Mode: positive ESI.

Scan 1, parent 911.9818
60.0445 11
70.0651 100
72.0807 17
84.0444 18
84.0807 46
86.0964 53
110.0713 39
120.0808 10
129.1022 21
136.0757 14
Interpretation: Fragments with one fitting formula: 136.0757 C8H10NO+, 129.1022 C6H13N2O+, 120.0808 C8H10N+, 110.0713 C5H8N3+, 86.0964 C5H12N+, 84.0807 C5H10N+, 84.0444 C4H6NO+, 72.0807 C4H10N+, 70.0651 C4H8N+, 60.0445 C2H6NO+. Possible markers: 110.0713 (histidine immonium), 86.0964 (leucine or isoleucine immonium), 84.0807 (lysine or pipecolate immonium). It comes off at 292 s.

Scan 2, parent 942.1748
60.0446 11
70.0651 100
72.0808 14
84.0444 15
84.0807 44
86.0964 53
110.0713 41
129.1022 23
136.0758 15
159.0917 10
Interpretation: Fragments with one fitting formula: 159.0917 C10H11N2+, 136.0758 C8H10NO+, 129.1022 C6H13N2O+, 110.0713 C5H8N3+, 86.0964 C5H12N+, 84.0807 C5H10N+, 84.0444 C4H6NO+, 72.0808 C4H10N+, 70.0651 C4H8N+, 60.0446 C2H6NO+. Possible markers: 110.0713 (histidine immonium), 86.0964 (leucine or isoleucine immonium), 84.0807 (lysine or pipecolate immonium). It comes off at 287 s.

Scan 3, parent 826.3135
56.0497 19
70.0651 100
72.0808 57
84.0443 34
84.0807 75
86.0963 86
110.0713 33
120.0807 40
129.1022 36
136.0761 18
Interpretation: Fragments with one fitting formula: 136.0761 C8H10NO+, 129.1022 C6H13N2O+, 120.0807 C8H10N+, 110.0713 C5H8N3+, 86.0963 C5H12N+, 84.0807 C5H10N+, 84.0443 C4H6NO+, 72.0808 C4H10N+, 70.0651 C4H8N+, 56.0497 C3H6N+. Possible markers: 136.0761 (tyrosine immonium), 120.0807 (phenylalanine immonium), 110.0713 (histidine immonium). It comes off at 297 s.

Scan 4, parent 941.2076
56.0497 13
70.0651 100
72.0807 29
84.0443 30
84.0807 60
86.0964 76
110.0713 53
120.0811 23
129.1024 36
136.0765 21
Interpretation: Fragments with one fitting formula: 129.1024 C6H13N2O+, 120.0811 C8H10N+, 110.0713 C5H8N3+, 86.0964 C5H12N+, 84.0807 C5H10N+, 84.0443 C4H6NO+, 72.0807 C4H10N+, 70.0651 C4H8N+, 56.0497 C3H6N+. Possible markers: 120.0811 (phenylalanine immonium), 110.0713 (histidine immonium), 86.0964 (leucine or isoleucine immonium). It comes off at 295 s.

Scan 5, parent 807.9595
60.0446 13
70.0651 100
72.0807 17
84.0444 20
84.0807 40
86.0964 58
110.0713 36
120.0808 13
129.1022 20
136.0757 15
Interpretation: Fragments with one fitting formula: 136.0757 C8H10NO+, 129.1022 C6H13N2O+, 120.0808 C8H10N+, 110.0713 C5H8N3+, 86.0964 C5H12N+, 84.0807 C5H10N+, 84.0444 C4H6NO+, 72.0807 C4H10N+, 70.0651 C4H8N+, 60.0446 C2H6NO+. Possible markers: 110.0713 (histidine immonium), 86.0964 (leucine or isoleucine immonium), 84.0807 (lysine or pipecolate immonium). It comes off at 290 s.

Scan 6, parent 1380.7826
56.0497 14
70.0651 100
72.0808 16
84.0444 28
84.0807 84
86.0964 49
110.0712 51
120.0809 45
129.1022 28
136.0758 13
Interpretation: Fragments with one fitting formula: 136.0758 C8H10NO+, 129.1022 C6H13N2O+, 120.0809 C8H10N+, 110.0712 C5H8N3+, 86.0964 C5H12N+, 84.0807 C5H10N+, 84.0444 C4H6NO+, 72.0808 C4H10N+, 70.0651 C4H8N+, 56.0497 C3H6N+. Possible markers: 120.0809 (phenylalanine immonium), 110.0712 (histidine immonium), 86.0964 (leucine or isoleucine immonium). It comes off at 293 s.

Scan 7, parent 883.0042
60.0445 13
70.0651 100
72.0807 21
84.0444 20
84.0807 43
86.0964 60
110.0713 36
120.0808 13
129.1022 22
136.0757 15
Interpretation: Fragments with one fitting formula: 136.0757 C8H10NO+, 129.1022 C6H13N2O+, 120.0808 C8H10N+, 110.0713 C5H8N3+, 86.0964 C5H12N+, 84.0807 C5H10N+, 84.0444 C4H6NO+, 72.0807 C4H10N+, 70.0651 C4H8N+, 60.0445 C2H6NO+. Possible markers: 110.0713 (histidine immonium), 86.0964 (leucine or isoleucine immonium), 84.0807 (lysine or pipecolate immonium). It comes off at 294 s.

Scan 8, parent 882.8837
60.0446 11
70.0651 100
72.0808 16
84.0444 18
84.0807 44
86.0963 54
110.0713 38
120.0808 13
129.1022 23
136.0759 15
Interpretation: Fragments with one fitting formula: 136.0759 C8H10NO+, 129.1022 C6H13N2O+, 120.0808 C8H10N+, 110.0713 C5H8N3+, 86.0963 C5H12N+, 84.0807 C5H10N+, 84.0444 C4H6NO+, 72.0808 C4H10N+, 70.0651 C4H8N+, 60.0446 C2H6NO+. Possible markers: 136.0759 (tyrosine immonium), 110.0713 (histidine immonium), 86.0963 (leucine or isoleucine immonium). It comes off at 291 s.

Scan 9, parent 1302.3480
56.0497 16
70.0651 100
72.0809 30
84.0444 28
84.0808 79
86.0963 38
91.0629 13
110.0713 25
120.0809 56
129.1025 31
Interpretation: Fragments with one fitting formula: 129.1025 C6H13N2O+, 120.0809 C8H10N+, 110.0713 C5H8N3+, 86.0963 C5H12N+, 84.0808 C5H10N+, 84.0444 C4H6NO+, 72.0809 C4H10N+, 70.0651 C4H8N+, 56.0497 C3H6N+. Possible markers: 120.0809 (phenylalanine immonium), 110.0713 (histidine immonium), 86.0963 (leucine or isoleucine immonium). It comes off at 298 s.

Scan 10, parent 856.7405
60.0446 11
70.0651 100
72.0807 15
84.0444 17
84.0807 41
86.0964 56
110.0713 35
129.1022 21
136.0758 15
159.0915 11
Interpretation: Fragments with one fitting formula: 159.0915 C10H11N2+, 136.0758 C8H10NO+, 129.1022 C6H13N2O+, 110.0713 C5H8N3+, 86.0964 C5H12N+, 84.0807 C5H10N+, 84.0444 C4H6NO+, 72.0807 C4H10N+, 70.0651 C4H8N+, 60.0446 C2H6NO+. Possible markers: 136.0758 (tyrosine immonium), 110.0713 (histidine immonium), 86.0964 (leucine or isoleucine immonium). It comes off at 290 s.

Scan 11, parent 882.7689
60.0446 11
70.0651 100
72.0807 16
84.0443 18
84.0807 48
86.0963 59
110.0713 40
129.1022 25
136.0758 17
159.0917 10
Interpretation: Fragments with one fitting formula: 159.0917 C10H11N2+, 136.0758 C8H10NO+, 129.1022 C6H13N2O+, 110.0713 C5H8N3+, 86.0963 C5H12N+, 84.0807 C5H10N+, 84.0443 C4H6NO+, 72.0807 C4H10N+, 70.0651 C4H8N+, 60.0446 C2H6NO+. Possible markers: 136.0758 (tyrosine immonium), 110.0713 (histidine immonium), 86.0963 (leucine or isoleucine immonium). It comes off at 292 s.

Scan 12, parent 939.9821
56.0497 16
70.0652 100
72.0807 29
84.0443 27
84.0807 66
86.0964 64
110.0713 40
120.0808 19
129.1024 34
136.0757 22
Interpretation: Fragments with one fitting formula: 136.0757 C8H10NO+, 129.1024 C6H13N2O+, 120.0808 C8H10N+, 110.0713 C5H8N3+, 86.0964 C5H12N+, 84.0807 C5H10N+, 84.0443 C4H6NO+, 72.0807 C4H10N+, 70.0652 C4H8N+, 56.0497 C3H6N+. Possible markers: 136.0757 (tyrosine immonium), 120.0808 (phenylalanine immonium), 110.0713 (histidine immonium). It comes off at 289 s.

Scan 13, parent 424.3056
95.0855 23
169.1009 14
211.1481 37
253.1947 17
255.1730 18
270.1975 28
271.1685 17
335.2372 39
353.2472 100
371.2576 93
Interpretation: Tentatively 3-alpha-7-beta-12-keto, CC(CCC(=O)O)C1CCC2C3C(O)CC4CC(O)CCC4(C)C3CC(=O)C12C (C24H38O5, [M+NH4]+). Estimated probability 0.51. It comes off at 288 s.
Chance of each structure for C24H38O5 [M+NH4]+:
- 0.51 3-alpha-7-beta-12-keto, CC(CCC(=O)O)C1CCC2C3C(O)CC4CC(O)CCC4(C)C3CC(=O)C12C
- 0.04 CC(CCC(=O)O)C1CCC2C3CC(O)C4CC(O)CCC4(C)C3CC(=O)C12C
- 0.45 none of these
Assigned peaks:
- 371.2576 = C24H35O3+ loss of 2 H2O + NH3
- 353.2472 = C24H33O2+ loss of H9NO3
- 335.2372 = C24H31O+ loss of H11NO4
- 211.1481 = C16H19+
- 169.1009 = C13H13+
- 95.0855 = C7H11+

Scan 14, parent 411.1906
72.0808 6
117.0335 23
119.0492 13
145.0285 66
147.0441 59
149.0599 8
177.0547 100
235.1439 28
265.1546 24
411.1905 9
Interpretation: Likely COc1cc(C=CC(=O)NCCCCNC(=O)C=Cc2ccc(O)cc2)ccc1O (C23H26N2O5, [M+H]+). Estimated probability 0.73. It comes off at 286 s.
Chance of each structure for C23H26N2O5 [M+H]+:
- 0.73 COc1cc(C=CC(=O)NCCCCNC(=O)C=Cc2ccc(O)cc2)ccc1O
- 0.04 Coumaroyl feruloylputrescine, COc1cc(C=CC(=O)N(CCCCN)C(=O)C=Cc2ccc(O)cc2)ccc1O
- 0.23 none of these
Assigned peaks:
- 411.1905 = precursor
- 265.1546 = C14H21N2O3+ loss of C9H6O2
- 235.1439 = C13H19N2O2+ (*NCCCCNC(=O)C=Cc1ccc(O)cc1)
- 177.0547 = C10H9O3+ feruloyl acylium
- 149.0599 = C9H9O2+
- 147.0441 = C9H7O2+ coumaroyl acylium
- 145.0285 = C9H5O2+
- 119.0492 = C8H7O+ (*C=Cc1ccc(O)cc1)
- 117.0335 = C8H5O+
- 72.0808 = C4H10N+

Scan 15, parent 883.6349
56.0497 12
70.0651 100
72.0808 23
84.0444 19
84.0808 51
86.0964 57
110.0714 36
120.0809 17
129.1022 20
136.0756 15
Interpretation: Fragments with one fitting formula: 136.0756 C8H10NO+, 129.1022 C6H13N2O+, 120.0809 C8H10N+, 110.0714 C5H8N3+, 86.0964 C5H12N+, 84.0808 C5H10N+, 84.0444 C4H6NO+, 72.0808 C4H10N+, 70.0651 C4H8N+, 56.0497 C3H6N+. Possible markers: 136.0756 (tyrosine immonium), 120.0809 (phenylalanine immonium), 110.0714 (histidine immonium). It comes off at 298 s.

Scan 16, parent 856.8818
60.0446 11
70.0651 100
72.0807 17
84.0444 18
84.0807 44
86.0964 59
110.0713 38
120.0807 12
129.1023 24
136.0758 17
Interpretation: Fragments with one fitting formula: 136.0758 C8H10NO+, 129.1023 C6H13N2O+, 120.0807 C8H10N+, 110.0713 C5H8N3+, 86.0964 C5H12N+, 84.0807 C5H10N+, 84.0444 C4H6NO+, 72.0807 C4H10N+, 70.0651 C4H8N+, 60.0446 C2H6NO+. Possible markers: 136.0758 (tyrosine immonium), 110.0713 (histidine immonium), 86.0964 (leucine or isoleucine immonium). It comes off at 292 s.

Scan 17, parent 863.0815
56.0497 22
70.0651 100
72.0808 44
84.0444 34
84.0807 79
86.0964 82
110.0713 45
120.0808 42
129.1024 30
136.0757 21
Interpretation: Fragments with one fitting formula: 136.0757 C8H10NO+, 129.1024 C6H13N2O+, 120.0808 C8H10N+, 110.0713 C5H8N3+, 86.0964 C5H12N+, 84.0807 C5H10N+, 84.0444 C4H6NO+, 72.0808 C4H10N+, 70.0651 C4H8N+, 56.0497 C3H6N+. Possible markers: 136.0757 (tyrosine immonium), 120.0808 (phenylalanine immonium), 110.0713 (histidine immonium). It comes off at 298 s.

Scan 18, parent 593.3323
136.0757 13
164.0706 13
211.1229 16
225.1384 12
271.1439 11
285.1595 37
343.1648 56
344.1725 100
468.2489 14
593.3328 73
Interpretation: Ion C33H45N4O6+, likely [M+H]+ of C33H44N4O6; structure open. Class: Tetrapyrroles and derivatives. Estimated probability 0.74. It comes off at 288 s.
Chance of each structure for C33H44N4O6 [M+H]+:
- 0.17 CCC1=C(C)C(CC2=NC(=Cc3[nH]c(CC4NC(=O)C(C)C4CC)c(C)c3CCC(=O)O)C(CCC(=O)O)=C2C)NC1=O (in silico)
- 0.83 none of these
Assigned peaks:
- 593.3328 = precursor
- 468.2489 = C26H34N3O5+ loss of C7H11NO
- 344.1725 = C19H24N2O4+•
- 343.1648 = C19H23N2O4+
- 285.1595 = C17H21N2O2+
- 271.1439 = C16H19N2O2+
- 225.1384 = C15H17N2+
- 211.1229 = C14H15N2+
- 164.0706 = C9H10NO2+
- 136.0757 = C8H10NO+

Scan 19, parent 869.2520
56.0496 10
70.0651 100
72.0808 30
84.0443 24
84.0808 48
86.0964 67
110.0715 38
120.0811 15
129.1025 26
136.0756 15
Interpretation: Fragments with one fitting formula: 136.0756 C8H10NO+, 129.1025 C6H13N2O+, 120.0811 C8H10N+, 110.0715 C5H8N3+, 86.0964 C5H12N+, 84.0808 C5H10N+, 84.0443 C4H6NO+, 72.0808 C4H10N+, 70.0651 C4H8N+, 56.0496 C3H6N+. Possible markers: 136.0756 (tyrosine immonium), 120.0811 (phenylalanine immonium), 110.0715 (histidine immonium). It comes off at 293 s.

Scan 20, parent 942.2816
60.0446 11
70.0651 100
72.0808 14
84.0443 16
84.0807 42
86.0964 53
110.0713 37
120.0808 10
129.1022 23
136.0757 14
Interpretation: Fragments with one fitting formula: 136.0757 C8H10NO+, 129.1022 C6H13N2O+, 120.0808 C8H10N+, 110.0713 C5H8N3+, 86.0964 C5H12N+, 84.0807 C5H10N+, 84.0443 C4H6NO+, 72.0808 C4H10N+, 70.0651 C4H8N+, 60.0446 C2H6NO+. Possible markers: 110.0713 (histidine immonium), 86.0964 (leucine or isoleucine immonium), 84.0807 (lysine or pipecolate immonium). It comes off at 289 s.

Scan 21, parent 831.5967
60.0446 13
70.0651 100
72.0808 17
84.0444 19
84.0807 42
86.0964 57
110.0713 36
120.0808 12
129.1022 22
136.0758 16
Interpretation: Fragments with one fitting formula: 136.0758 C8H10NO+, 129.1022 C6H13N2O+, 120.0808 C8H10N+, 110.0713 C5H8N3+, 86.0964 C5H12N+, 84.0807 C5H10N+, 84.0444 C4H6NO+, 72.0808 C4H10N+, 70.0651 C4H8N+, 60.0446 C2H6NO+. Possible markers: 136.0758 (tyrosine immonium), 110.0713 (histidine immonium), 86.0964 (leucine or isoleucine immonium). It comes off at 291 s.

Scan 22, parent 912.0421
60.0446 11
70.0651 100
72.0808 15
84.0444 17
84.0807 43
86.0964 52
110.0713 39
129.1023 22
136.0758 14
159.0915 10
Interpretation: Fragments with one fitting formula: 159.0915 C10H11N2+, 136.0758 C8H10NO+, 129.1023 C6H13N2O+, 110.0713 C5H8N3+, 86.0964 C5H12N+, 84.0807 C5H10N+, 84.0444 C4H6NO+, 72.0808 C4H10N+, 70.0651 C4H8N+, 60.0446 C2H6NO+. Possible markers: 110.0713 (histidine immonium), 86.0964 (leucine or isoleucine immonium), 84.0807 (lysine or pipecolate immonium). It comes off at 290 s.

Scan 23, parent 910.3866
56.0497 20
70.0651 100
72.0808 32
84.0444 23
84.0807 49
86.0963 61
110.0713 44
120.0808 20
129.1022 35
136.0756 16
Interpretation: Fragments with one fitting formula: 136.0756 C8H10NO+, 129.1022 C6H13N2O+, 120.0808 C8H10N+, 110.0713 C5H8N3+, 86.0963 C5H12N+, 84.0807 C5H10N+, 84.0444 C4H6NO+, 72.0808 C4H10N+, 70.0651 C4H8N+, 56.0497 C3H6N+. Possible markers: 136.0756 (tyrosine immonium), 120.0808 (phenylalanine immonium), 110.0713 (histidine immonium). It comes off at 291 s.

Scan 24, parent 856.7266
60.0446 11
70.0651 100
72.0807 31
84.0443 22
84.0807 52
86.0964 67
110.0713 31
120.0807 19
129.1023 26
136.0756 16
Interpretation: Fragments with one fitting formula: 136.0756 C8H10NO+, 129.1023 C6H13N2O+, 120.0807 C8H10N+, 110.0713 C5H8N3+, 86.0964 C5H12N+, 84.0807 C5H10N+, 84.0443 C4H6NO+, 72.0807 C4H10N+, 70.0651 C4H8N+, 60.0446 C2H6NO+. Possible markers: 136.0756 (tyrosine immonium), 120.0807 (phenylalanine immonium), 110.0713 (histidine immonium). It comes off at 296 s.

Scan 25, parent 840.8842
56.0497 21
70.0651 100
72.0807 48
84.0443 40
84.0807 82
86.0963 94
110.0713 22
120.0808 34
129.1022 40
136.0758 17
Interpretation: Fragments with one fitting formula: 136.0758 C8H10NO+, 129.1022 C6H13N2O+, 120.0808 C8H10N+, 110.0713 C5H8N3+, 86.0963 C5H12N+, 84.0807 C5H10N+, 84.0443 C4H6NO+, 72.0807 C4H10N+, 70.0651 C4H8N+, 56.0497 C3H6N+. Possible markers: 136.0758 (tyrosine immonium), 120.0808 (phenylalanine immonium), 110.0713 (histidine immonium). It comes off at 296 s.

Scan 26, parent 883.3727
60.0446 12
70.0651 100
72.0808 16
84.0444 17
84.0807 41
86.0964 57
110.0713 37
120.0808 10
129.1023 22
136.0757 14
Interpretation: Fragments with one fitting formula: 136.0757 C8H10NO+, 129.1023 C6H13N2O+, 120.0808 C8H10N+, 110.0713 C5H8N3+, 86.0964 C5H12N+, 84.0807 C5H10N+, 84.0444 C4H6NO+, 72.0808 C4H10N+, 70.0651 C4H8N+, 60.0446 C2H6NO+. Possible markers: 110.0713 (histidine immonium), 86.0964 (leucine or isoleucine immonium), 84.0807 (lysine or pipecolate immonium). It comes off at 290 s.

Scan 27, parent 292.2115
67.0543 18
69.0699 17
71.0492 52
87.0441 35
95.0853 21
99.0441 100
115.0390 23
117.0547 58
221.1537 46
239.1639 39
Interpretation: Tentatively the lipid FA 14:1;O3 (C14H26O5, [M+NH4]+). Estimated probability 0.72. It comes off at 287 s.
Assigned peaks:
- 239.1639 = C14H23O3+ loss of 2 H2O + NH3
- 221.1537 = C14H21O2+ loss of H9NO3
- 117.0547 = C5H9O3+ loss of C9H21NO2
- 115.0390 = C5H7O3+ loss of C9H23NO2
- 99.0441 = C5H7O2+ loss of C9H23NO3
- 95.0853 = C7H11+ loss of C7H19NO5
- 87.0441 = C4H7O2+
- 71.0492 = C4H7O+
- 69.0699 = C5H9+
- 67.0543 = C5H7+

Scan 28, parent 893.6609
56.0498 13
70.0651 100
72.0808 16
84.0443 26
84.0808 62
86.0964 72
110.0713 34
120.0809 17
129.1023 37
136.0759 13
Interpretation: Fragments with one fitting formula: 136.0759 C8H10NO+, 129.1023 C6H13N2O+, 120.0809 C8H10N+, 110.0713 C5H8N3+, 86.0964 C5H12N+, 84.0808 C5H10N+, 84.0443 C4H6NO+, 72.0808 C4H10N+, 70.0651 C4H8N+, 56.0498 C3H6N+. Possible markers: 120.0809 (phenylalanine immonium), 110.0713 (histidine immonium), 86.0964 (leucine or isoleucine immonium). It comes off at 289 s.

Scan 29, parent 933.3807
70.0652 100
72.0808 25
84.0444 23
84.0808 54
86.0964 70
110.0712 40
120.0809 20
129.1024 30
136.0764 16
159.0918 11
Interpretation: Tentative composition C42H61N8O12S2+. Another ion of the same compound would help confirm this. Estimated probability 0.67. It comes off at 294 s.
Assigned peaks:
- 159.0918 = C10H11N2+
- 136.0764 = C8H10NO+
- 129.1024 = C6H13N2O+
- 120.0809 = C8H10N+
- 110.0712 = C5H8N3+
- 86.0964 = C5H12N+
- 84.0808 = C5H10N+
- 84.0444 = C4H6NO+
- 72.0808 = C4H10N+
- 70.0652 = C4H8N+

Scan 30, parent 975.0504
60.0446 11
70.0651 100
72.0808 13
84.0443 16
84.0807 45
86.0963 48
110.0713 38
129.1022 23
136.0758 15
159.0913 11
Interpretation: Fragments with one fitting formula: 159.0913 C10H11N2+, 136.0758 C8H10NO+, 129.1022 C6H13N2O+, 110.0713 C5H8N3+, 86.0963 C5H12N+, 84.0807 C5H10N+, 84.0443 C4H6NO+, 72.0808 C4H10N+, 70.0651 C4H8N+, 60.0446 C2H6NO+. Possible markers: 110.0713 (histidine immonium), 86.0963 (leucine or isoleucine immonium), 84.0807 (lysine or pipecolate immonium). It comes off at 290 s.

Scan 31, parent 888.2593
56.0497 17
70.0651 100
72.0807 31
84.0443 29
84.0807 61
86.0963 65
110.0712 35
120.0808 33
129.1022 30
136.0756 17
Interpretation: Fragments with one fitting formula: 136.0756 C8H10NO+, 129.1022 C6H13N2O+, 120.0808 C8H10N+, 110.0712 C5H8N3+, 86.0963 C5H12N+, 84.0807 C5H10N+, 84.0443 C4H6NO+, 72.0807 C4H10N+, 70.0651 C4H8N+, 56.0497 C3H6N+. Possible markers: 136.0756 (tyrosine immonium), 120.0808 (phenylalanine immonium), 110.0712 (histidine immonium). It comes off at 297 s.

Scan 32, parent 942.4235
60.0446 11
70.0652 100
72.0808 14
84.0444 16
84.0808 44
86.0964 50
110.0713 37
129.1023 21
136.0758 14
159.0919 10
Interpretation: Fragments with one fitting formula: 159.0919 C10H11N2+, 136.0758 C8H10NO+, 129.1023 C6H13N2O+, 110.0713 C5H8N3+, 86.0964 C5H12N+, 84.0808 C5H10N+, 84.0444 C4H6NO+, 72.0808 C4H10N+, 70.0652 C4H8N+, 60.0446 C2H6NO+. Possible markers: 110.0713 (histidine immonium), 86.0964 (leucine or isoleucine immonium), 84.0808 (lysine or pipecolate immonium). It comes off at 288 s.

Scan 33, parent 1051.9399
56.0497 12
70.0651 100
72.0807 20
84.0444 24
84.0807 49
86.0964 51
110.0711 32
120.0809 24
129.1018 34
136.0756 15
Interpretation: Fragments with one fitting formula: 136.0756 C8H10NO+, 120.0809 C8H10N+, 110.0711 C5H8N3+, 86.0964 C5H12N+, 84.0807 C5H10N+, 84.0444 C4H6NO+, 72.0807 C4H10N+, 70.0651 C4H8N+, 56.0497 C3H6N+. Possible markers: 136.0756 (tyrosine immonium), 120.0809 (phenylalanine immonium), 110.0711 (histidine immonium). It comes off at 294 s.

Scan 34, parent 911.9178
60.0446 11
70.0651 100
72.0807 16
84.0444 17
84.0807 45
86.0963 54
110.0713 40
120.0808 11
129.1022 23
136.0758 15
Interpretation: Fragments with one fitting formula: 136.0758 C8H10NO+, 129.1022 C6H13N2O+, 120.0808 C8H10N+, 110.0713 C5H8N3+, 86.0963 C5H12N+, 84.0807 C5H10N+, 84.0444 C4H6NO+, 72.0807 C4H10N+, 70.0651 C4H8N+, 60.0446 C2H6NO+. Possible markers: 136.0758 (tyrosine immonium), 110.0713 (histidine immonium), 86.0963 (leucine or isoleucine immonium). It comes off at 291 s.

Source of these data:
Species: Mus musculus
Acquired on: Q Exactive
Material: cecum
Extract: 70% methanol
Dataset: BAAT knockout mouse metabolome
Keywords: Mouse, bile acid, BAAT
